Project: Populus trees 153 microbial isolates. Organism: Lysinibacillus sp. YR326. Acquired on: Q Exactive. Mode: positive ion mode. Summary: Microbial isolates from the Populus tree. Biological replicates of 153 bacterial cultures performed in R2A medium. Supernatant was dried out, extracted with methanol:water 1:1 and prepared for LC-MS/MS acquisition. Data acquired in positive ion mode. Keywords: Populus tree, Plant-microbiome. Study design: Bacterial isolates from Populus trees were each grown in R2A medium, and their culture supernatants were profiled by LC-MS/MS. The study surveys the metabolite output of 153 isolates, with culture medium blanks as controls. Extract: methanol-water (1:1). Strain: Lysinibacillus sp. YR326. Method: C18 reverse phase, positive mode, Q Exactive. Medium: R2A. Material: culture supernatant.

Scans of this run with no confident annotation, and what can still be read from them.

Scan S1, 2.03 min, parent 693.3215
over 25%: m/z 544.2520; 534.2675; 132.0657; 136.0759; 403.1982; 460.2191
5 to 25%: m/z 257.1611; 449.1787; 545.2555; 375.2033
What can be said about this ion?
By mass alone: 136.0759 C8H10NO+, 132.0657 C5H10NO3+. No formula scored well. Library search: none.

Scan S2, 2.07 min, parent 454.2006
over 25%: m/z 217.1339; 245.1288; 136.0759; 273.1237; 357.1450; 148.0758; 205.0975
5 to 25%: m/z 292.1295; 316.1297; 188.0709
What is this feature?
Formula candidates: C21H32N3O6S+ 0.58. The first would be C21H31N3O6S as [M+H]+. Under C21H32N3O6S+: main product ions: 357.1450 C19H21N2O5+, 316.1297 C16H18N3O4+, 292.1295 C14H18N3O4+, 273.1237 C15H17N2O3+, 245.1288 C14H17N2O2+, 217.1339 C13H17N2O+, 205.0975 C11H13N2O2+, 188.0709 C11H10NO2+, 148.0758 C9H10NO+, 136.0759 C8H10NO+. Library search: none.

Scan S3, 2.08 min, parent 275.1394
over 25%: m/z 275.1393 [precursor]
5 to 25%: m/z 178.0865 [C10H12NO2+ loss of C5H7NO]; 132.0809 [C9H10N+ loss of C6H9NO3]
up to 5%: m/z 132.1021 [C6H14NO2+ loss of C9H5NO]; 228.0658; 201.1388 [C13H17N2+ loss of C2H2O3]; 229.0693; 246.0764; 247.0799; 193.9301
Identity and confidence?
Ion C15H19N2O3+, likely [M+H]+ of C15H18N2O3; structure open. Confidence 0.76.

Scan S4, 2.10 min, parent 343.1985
over 25%: m/z 343.1982 [precursor]
5 to 25%: m/z 254.1502 [C12H20N3O3+ loss of C3H7NO2]; 325.1875 [C15H25N4O4+ loss of H2O]; 272.1608 [C12H22N3O4+ loss of C3H5NO]; 228.1710 [C11H22N3O2+ loss of C4H5NO3]; 326.0663
up to 5%: m/z 298.0716; 316.0819; 116.0707 [C5H10NO2+]; 255.1342 [C12H19N2O4+ loss of C3H8N2O]
Which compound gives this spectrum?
Tentative composition C15H27N4O5+. Confidence 0.81.

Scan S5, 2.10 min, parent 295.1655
over 25%: m/z 295.1656 [precursor]
5 to 25%: m/z 251.0818; 251.1757 [C14H23N2O2+ loss of CO2]; 136.0758 [C8H10NO+ loss of C7H13NO3]; 168.1021 [C9H14NO2+ loss of C6H9NO2]; 120.0809; 164.0708 [C9H10NO2+ loss of C6H13NO2]
up to 5%: m/z 232.0971 [C13H14NO3+ loss of C2H9NO]; 182.0815 [C9H12NO3+ loss of C6H11NO]; 152.0708 [C8H10NO2+ loss of C7H13NO2]
What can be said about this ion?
Ion C15H23N2O4+, likely [M+H]+ of C15H22N2O4; structure open. Confidence 0.72.

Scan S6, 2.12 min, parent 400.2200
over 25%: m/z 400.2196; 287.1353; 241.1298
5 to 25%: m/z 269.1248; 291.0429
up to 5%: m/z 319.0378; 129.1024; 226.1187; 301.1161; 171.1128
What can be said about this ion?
By mass alone: 171.1128 C8H15N2O2+, 129.1024 C6H13N2O+. Formula candidates: C17H30N5O6+ 0.22. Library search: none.

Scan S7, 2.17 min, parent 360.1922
over 25%: m/z 263.1393 [C14H19N2O3+ loss of C5H7NO]; 360.1923 [precursor]; 247.1291
5 to 25%: m/z 217.1338 [C13H17N2O+ loss of C6H9NO3]; 133.0319; 264.1428; 126.0551 [C6H8NO2+]; 201.1236 [C9H17N2O3+ loss of C10H9NO]; 343.0929; 185.1649 [C10H21N2O+ loss of C9H5NO3]
Best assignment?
[M+H]+ of C19H25N3O4; a weak lead is Pro-Pro-Phe, O=C(O)C(Cc1ccccc1)NC(=O)C1CCCN1C(=O)C1CCCN1 or something close to it. Class: Polypeptides. Confidence 0.52.
Structure candidates for C19H25N3O4 [M+H]+, most likely first: Pro-Pro-Phe, O=C(O)C(Cc1ccccc1)NC(=O)C1CCCN1C(=O)C1CCCN1 52%; Pro-Phe-Pro, O=C(NC(Cc1ccccc1)C(=O)N1CCCC1C(=O)O)C1CCCN1 7%; Phe-Pro-Pro, NC(Cc1ccccc1)C(=O)N1CCCC1C(=O)N1CCCC1C(=O)O 3%; something else 38%

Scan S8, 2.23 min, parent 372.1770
over 25%: m/z 132.1020 [C6H14NO2+]; 195.0766 [C9H11N2O3+ loss of C7H15NO4]
5 to 25%: m/z 213.0872 [C9H13N2O4+ loss of C7H13NO3]; 241.0822 [C10H13N2O5+ loss of C6H13NO2]; 243.1342 [C11H19N2O4+ loss of C5H7NO3]; 167.0817 [C8H11N2O2+]; 129.0660 [C5H9N2O2+]
up to 5%: m/z 197.1286 [C10H17N2O2+ loss of C6H9NO5]; 227.1392 [C11H19N2O3+ loss of C5H7NO4]; 133.1053
What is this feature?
Ion C16H26N3O7+, likely [M+H]+ of C16H25N3O7; structure open. Confidence 0.73.
Structure candidates, most likely first: Glu-Glu-Ile, CCC(C)C(NC(=O)C(CCC(=O)O)NC(=O)C(N)CCC(=O)O)C(=O)O as [M+H-H2O]+ 5%; Glu-Glu-Leu, CC(C)CC(NC(=O)C(CCC(=O)O)NC(=O)C(N)CCC(=O)O)C(=O)O as [M+H-H2O]+ 4%; CCC(C)C(NC(=O)C(CCC(=O)O)NC(=O)C1CCC(=O)N1)C(=O)O as [M+H]+ (in silico) 4%; something else 87%

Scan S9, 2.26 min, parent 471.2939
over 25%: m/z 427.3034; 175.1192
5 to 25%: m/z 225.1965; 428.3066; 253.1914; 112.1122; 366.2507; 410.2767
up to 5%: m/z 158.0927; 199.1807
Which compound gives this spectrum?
Neutral losses: CO2 to 427.3034. By mass alone: 112.1122 C7H14N+. No formula scored well. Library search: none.

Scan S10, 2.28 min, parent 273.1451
over 25%: m/z 211.1443 [C11H19N2O2+ loss of CH2O3]; 142.0865 [C7H12NO2+ loss of C5H9NO3]
5 to 25%: m/z 155.0817 [C7H11N2O2+ loss of C5H10O3]; 114.0915 [C6H12NO+ loss of C6H9NO4]; 229.1550 [C11H21N2O3+ loss of CO2]; 165.1388 [C10H17N2+ loss of C2H4O5]; 132.1021 [C6H14NO2+ loss of C6H7NO3]; 128.1071 [C7H14NO+ loss of C5H7NO4]; 113.0711 [C5H9N2O+ loss of C7H12O4]; 137.0711 [C7H9N2O+ loss of C5H12O4]
Annotation?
Ion C12H21N2O5+, likely [M+H]+ of C12H20N2O5; structure open. Confidence 0.74.

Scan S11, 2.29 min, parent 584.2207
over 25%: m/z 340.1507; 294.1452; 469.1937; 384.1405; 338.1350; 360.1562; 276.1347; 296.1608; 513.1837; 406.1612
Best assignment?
No formula scored well. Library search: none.

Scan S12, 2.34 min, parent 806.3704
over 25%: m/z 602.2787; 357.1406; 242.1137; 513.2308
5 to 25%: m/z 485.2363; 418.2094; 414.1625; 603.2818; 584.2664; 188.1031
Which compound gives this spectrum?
No formula scored well. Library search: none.

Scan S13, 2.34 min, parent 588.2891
over 25%: m/z 227.1028 [C10H15N2O4+]; 346.1612 [C14H24N3O7+]; 328.1506 [C14H22N3O6+]; 199.1079 [C9H15N2O3+]
5 to 25%: m/z 231.0978 [C9H15N2O5+]; 347.1647; 491.1964; 228.1064; 249.1083 [C9H17N2O6+]; 225.1238 [C11H17N2O3+]
What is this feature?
[M+H]+ of C25H41N5O11; a weak lead is CC(C)CC(N)C(=O)N1CCCC1C(=O)NC(CCC(=O)O)C(=O)NC(C(=O)NC(CCC(=O)O)C(=O)O)C(C)O or something close to it. Class: Polypeptides. Confidence 0.51.

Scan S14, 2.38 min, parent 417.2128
over 25%: m/z 173.0923 [C7H13N2O3+]; 217.1339 [C13H17N2O+]
5 to 25%: m/z 245.1287 [C14H17N2O2+ loss of C7H12N2O3]
up to 5%: m/z 320.1609 [C16H22N3O4+ loss of C5H7NO]; 174.0956; 304.1512; 185.0921; 218.1373; 120.0810; 252.0980
Best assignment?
[M+H]+ of C21H28N4O5; a weak lead is O=C(O)CNC(=O)C1CCCN1C(=O)C(Cc1ccccc1)NC(=O)C1CCCN1 or something close to it. Confidence 0.52.
Structure candidates for C21H28N4O5 [M+H]+, most likely first: O=C(O)CNC(=O)C1CCCN1C(=O)C(Cc1ccccc1)NC(=O)C1CCCN1 52%; something else 48%

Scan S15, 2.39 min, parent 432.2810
over 25%: m/z 133.0860 [C6H13O3+ (piece *CCOCCOCCO)]; 177.1123 [C8H17O4+ (piece *CCOCCOCCOCCO)]
5 to 25%: m/z 415.2542 [C18H39O10+ loss of NH3]
up to 5%: m/z 243.1344; 134.0893; 221.1387; 102.0550
Which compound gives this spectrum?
Likely Nonaethylene glycol, OCCOCCOCCOCCOCCOCCOCCOCCOCCO (C18H38O10, [M+NH4]+). Class: Organooxygen compounds. Confidence 0.90.
Structure candidates for C18H38O10 [M+NH4]+, most likely first: Nonaethylene glycol, OCCOCCOCCOCCOCCOCCOCCOCCOCCO 90%; something else 10%
